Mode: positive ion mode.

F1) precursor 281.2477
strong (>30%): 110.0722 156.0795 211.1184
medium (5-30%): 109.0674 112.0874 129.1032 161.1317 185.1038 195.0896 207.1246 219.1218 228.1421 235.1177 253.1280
Unknown. Observed at 48 s.

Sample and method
Sample origin: Cutibacterium acnes
Mass spectrometer: maXis
Material: culture supernatant XAD16 extract
Medium: BHI liquid medium
Strain: KPA171202
Treatment: monoculture
Setting: anaerobic culture
Method: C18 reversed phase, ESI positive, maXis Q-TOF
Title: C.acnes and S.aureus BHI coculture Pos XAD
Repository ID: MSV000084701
